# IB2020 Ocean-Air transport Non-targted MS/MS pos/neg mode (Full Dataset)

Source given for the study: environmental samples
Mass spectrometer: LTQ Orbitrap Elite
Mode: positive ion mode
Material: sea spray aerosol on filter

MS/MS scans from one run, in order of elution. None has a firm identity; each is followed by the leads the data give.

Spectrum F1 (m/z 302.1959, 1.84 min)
102.0909|49.3 [C5H12NO+]
123.1164|14.5 [C9H15+]
128.1059|2.0 [C7H14NO+]
184.1679|2.2
202.1071|2.7 [C9H16NO4+]
302.1953|100.0 [C15H28NO5+ precursor]
[M+H]+ of C15H27NO5; best candidate, uncertain: CC1(C)CC(OC(=O)CCC(=O)O)CC(C)(C)N1CCO. (p = 0.64).
Chance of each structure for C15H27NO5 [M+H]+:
- CC1(C)CC(OC(=O)CCC(=O)O)CC(C)(C)N1CCO, p=64%
- CC1(C)CC(O)CC(C)(C)N1CCOC(=O)CCC(=O)O, p=5%
- CCON1C(C)(C)CC(OC(=O)CCC(=O)O)CC1(C)C, p=4%
- CC(O)N1C(C)(C)CC(OC(=O)CCC(=O)O)CC1(C)C, p=3%
- not listed, p=24%

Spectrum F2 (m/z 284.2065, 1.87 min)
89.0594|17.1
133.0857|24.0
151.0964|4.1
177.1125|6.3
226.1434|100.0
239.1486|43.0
Best ion formula, uncertain: C12H30NO6+.

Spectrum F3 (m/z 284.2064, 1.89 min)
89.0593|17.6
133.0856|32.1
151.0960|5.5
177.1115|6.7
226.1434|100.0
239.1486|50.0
Best ion formula, uncertain: C12H30NO6+.

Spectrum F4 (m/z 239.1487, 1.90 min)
89.0593|100.0 [C4H9O2+]
107.0698|8.9 [C4H11O3+]
133.0856|63.8 [C6H13O3+]
151.0962|7.9 [C6H15O4+]
177.1120|6.4 [C8H17O4+]
195.1233|4.9
221.0779|4.5
[M+H]+ of C10H22O6; best candidate, uncertain: pentaethylene glycol, OCCOCCOCCOCCOCCO. Class: Organooxygen compounds. (p = 0.61).
Chance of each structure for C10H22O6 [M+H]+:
- pentaethylene glycol, OCCOCCOCCOCCOCCO, p=61%
- not listed, p=39%

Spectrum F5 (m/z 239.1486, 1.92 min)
89.0592|100.0 [C4H9O2+]
107.0698|10.2 [C4H11O3+]
133.0855|65.5 [C6H13O3+]
151.0963|7.7 [C6H15O4+]
177.1114|7.3 [C8H17O4+]
195.1222|5.4 [C8H19O5+]
221.0764|5.5
239.1467|14.2 [C10H23O6+ precursor]
[M+H]+ of C10H22O6; best candidate, uncertain: pentaethylene glycol, OCCOCCOCCOCCOCCO. Class: Organooxygen compounds. (p = 0.61).
Chance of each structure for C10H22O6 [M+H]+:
- pentaethylene glycol, OCCOCCOCCOCCOCCO, p=61%
- not listed, p=39%

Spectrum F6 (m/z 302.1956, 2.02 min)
102.0910|49.2 [C5H12NO+]
123.1165|17.1 [C9H15+]
128.1070|2.1 [C7H14NO+]
184.1693|2.1 [C11H22NO+]
302.1957|100.0 [C15H28NO5+ precursor]
[M+H]+ of C15H27NO5; best candidate, uncertain: CC1(C)CC(OC(=O)CCC(=O)O)CC(C)(C)N1CCO. (p = 0.65).
Chance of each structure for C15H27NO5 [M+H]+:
- CC1(C)CC(OC(=O)CCC(=O)O)CC(C)(C)N1CCO, p=65%
- CC1(C)CC(O)CC(C)(C)N1CCOC(=O)CCC(=O)O, p=5%
- CCON1C(C)(C)CC(OC(=O)CCC(=O)O)CC1(C)C, p=4%
- CC(O)N1C(C)(C)CC(OC(=O)CCC(=O)O)CC1(C)C, p=3%
- not listed, p=23%

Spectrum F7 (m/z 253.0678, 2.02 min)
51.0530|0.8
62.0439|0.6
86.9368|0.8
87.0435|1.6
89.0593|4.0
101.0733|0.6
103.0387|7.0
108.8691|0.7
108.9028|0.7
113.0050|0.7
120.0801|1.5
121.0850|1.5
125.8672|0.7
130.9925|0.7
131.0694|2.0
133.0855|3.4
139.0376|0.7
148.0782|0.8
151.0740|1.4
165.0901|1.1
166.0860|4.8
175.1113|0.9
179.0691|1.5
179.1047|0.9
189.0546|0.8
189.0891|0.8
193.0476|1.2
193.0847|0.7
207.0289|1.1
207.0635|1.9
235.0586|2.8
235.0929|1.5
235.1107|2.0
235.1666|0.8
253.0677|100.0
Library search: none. No confident formula. Mass differences fit CH2O2 to 207.0635, C2H4O2 to 193.0476. Fragments with one fitting formula: 133.0855 C6H13O3+, 103.0387 C4H7O3+, 89.0593 C4H9O2+, 87.0435 C4H7O2+. Possible markers: 133.0855 (polyethylene glycol unit), 89.0593 (polyethylene glycol unit).

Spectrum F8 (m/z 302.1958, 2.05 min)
102.0908|48.9 [C5H12NO+]
123.1163|15.6 [C9H15+]
128.1062|2.0 [C7H14NO+]
302.1952|100.0 [C15H28NO5+ precursor]
[M+H]+ of C15H27NO5; best candidate, uncertain: CC1(C)CC(OC(=O)CCC(=O)O)CC(C)(C)N1CCO. (p = 0.65).
Chance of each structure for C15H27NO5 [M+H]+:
- CC1(C)CC(OC(=O)CCC(=O)O)CC(C)(C)N1CCO, p=65%
- CC1(C)CC(O)CC(C)(C)N1CCOC(=O)CCC(=O)O, p=5%
- CCON1C(C)(C)CC(OC(=O)CCC(=O)O)CC1(C)C, p=4%
- CC(O)N1C(C)(C)CC(OC(=O)CCC(=O)O)CC1(C)C, p=3%
- not listed, p=23%

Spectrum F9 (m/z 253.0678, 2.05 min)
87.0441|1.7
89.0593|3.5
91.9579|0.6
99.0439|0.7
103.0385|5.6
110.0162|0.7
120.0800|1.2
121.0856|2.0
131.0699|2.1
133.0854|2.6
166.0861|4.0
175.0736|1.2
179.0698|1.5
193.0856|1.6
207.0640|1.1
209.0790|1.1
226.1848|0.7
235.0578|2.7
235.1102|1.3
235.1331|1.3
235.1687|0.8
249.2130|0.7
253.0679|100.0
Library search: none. No confident formula. Mass differences fit H2O to 235.0578, CO2 to 209.0790. Fragments with one fitting formula: 133.0854 C6H13O3+, 131.0699 C6H11O3+, 103.0385 C4H7O3+, 99.0439 C5H7O2+, 89.0593 C4H9O2+, 87.0441 C4H7O2+. Possible markers: 133.0854 (polyethylene glycol unit), 89.0593 (polyethylene glycol unit).

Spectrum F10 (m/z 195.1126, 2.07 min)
70.0655|3.8 [C4H8N+]
89.0591|2.2
98.0596|1.6 [C5H8NO+]
107.0486|0.5 [C7H7O+]
107.0852|0.6 [C8H11+]
111.0441|0.5 [C6H7O2+]
121.0644|2.0 [C8H9O+]
121.1011|0.8 [C9H13+]
123.0804|0.7 [C8H11O+]
125.0600|0.6 [C7H9O2+]
133.0851|1.2
135.0076|0.6
135.0439|0.9 [C8H7O2+]
135.0800|1.6 [C9H11O+]
135.1170|0.8
137.0600|0.5 [C8H9O2+]
138.0659|1.2
139.0753|0.7 [C8H11O2+]
149.0596|2.0 [C9H9O2+]
149.0960|1.9
151.0754|0.9 [C9H11O2+]
153.0541|1.1
153.0914|1.0 [C9H13O2+]
167.0698|4.9
167.1066|0.6
177.0535|1.7
177.0904|1.5
177.1104|1.3
177.1275|1.1
195.1125|100.0 [C10H15N2O2+ precursor]
Best ion formula, uncertain: C10H15N2O2+. (p = 0.61).
Chance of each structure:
- O=C1C2CCCN2C(=O)C2CCCN12 as [M+H]+, p=41%
- C=CCC1NC(=O)C2CCCN2C1=O as [M+H]+, p=4%
- Pro-Pro, O=C(O)C1CCCN1C(=O)C1CCCN1 as [M+H-H2O]+, p=3%
- not listed, p=52%

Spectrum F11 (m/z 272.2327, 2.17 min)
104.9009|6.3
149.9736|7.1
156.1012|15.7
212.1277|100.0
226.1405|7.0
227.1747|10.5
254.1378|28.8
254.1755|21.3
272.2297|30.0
Best ion formula, uncertain: C14H30N3O2+. This scan alone may not settle the call.

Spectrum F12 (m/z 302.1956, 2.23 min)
102.0910|50.0 [C5H12NO+]
123.1165|16.3 [C9H15+]
128.1069|2.2 [C7H14NO+]
302.1955|100.0 [C15H28NO5+ precursor]
[M+H]+ of C15H27NO5; best candidate, uncertain: CC1(C)CC(OC(=O)CCC(=O)O)CC(C)(C)N1CCO. (p = 0.65).
Chance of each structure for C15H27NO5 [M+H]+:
- CC1(C)CC(OC(=O)CCC(=O)O)CC(C)(C)N1CCO, p=65%
- CC1(C)CC(O)CC(C)(C)N1CCOC(=O)CCC(=O)O, p=5%
- CCON1C(C)(C)CC(OC(=O)CCC(=O)O)CC1(C)C, p=4%
- CC(O)N1C(C)(C)CC(OC(=O)CCC(=O)O)CC1(C)C, p=3%
- not listed, p=23%

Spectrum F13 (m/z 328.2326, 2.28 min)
89.0593|60.6 [C4H9O2+]
107.0702|8.8 [C4H11O3+]
133.0855|100.0 [C6H13O3+]
151.0964|4.4 [C6H15O4+]
177.1113|25.0 [C8H17O4+]
195.1224|9.2 [C8H19O5+]
239.1474|10.4 [C10H23O6+]
283.1743|84.2 [C12H27O7+]
310.1333|4.2
[M+NH4]+ of C14H30O7; best candidate, uncertain: CCOCCOCCOCCOCCOCCOCCO. (p = 0.62).
Chance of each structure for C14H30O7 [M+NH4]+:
- CCOCCOCCOCCOCCOCCOCCO, p=62%
- not listed, p=38%

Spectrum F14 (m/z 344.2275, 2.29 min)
87.0436|100.0 [C4H7O2+]
131.0695|12.7 [C6H11O3+]
157.0850|5.5 [C8H13O3+]
175.0960|51.3 [C8H15O4+]
[M+NH4]+ of C14H30O8; best candidate, uncertain: heptaethylene glycol, OCCOCCOCCOCCOCCOCCOCCO. (p = 0.66).
Chance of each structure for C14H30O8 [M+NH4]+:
- heptaethylene glycol, OCCOCCOCCOCCOCCOCCOCCO, p=66%
- not listed, p=34%

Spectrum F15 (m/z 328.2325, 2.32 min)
83.9545|8.3
89.0594|57.2 [C4H9O2+]
132.9973|6.1
133.0856|100.0 [C6H13O3+]
135.0390|6.8
177.1120|36.4 [C8H17O4+]
195.1220|14.4 [C8H19O5+]
232.8955|7.5
236.2954|6.8
239.1485|16.9 [C10H23O6+]
277.8733|6.3
283.1745|94.4 [C12H27O7+]
310.1640|15.6
[M+NH4]+ of C14H30O7; best candidate, uncertain: CCOCCOCCOCCOCCOCCOCCO. (p = 0.61).
Chance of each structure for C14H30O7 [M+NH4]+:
- CCOCCOCCOCCOCCOCCOCCO, p=61%
- not listed, p=39%

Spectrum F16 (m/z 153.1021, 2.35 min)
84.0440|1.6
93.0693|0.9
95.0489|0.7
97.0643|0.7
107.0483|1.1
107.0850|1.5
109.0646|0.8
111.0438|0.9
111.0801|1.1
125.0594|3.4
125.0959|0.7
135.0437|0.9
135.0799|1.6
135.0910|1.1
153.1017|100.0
Ion formula C8H13N2O+; adduct and structure open.
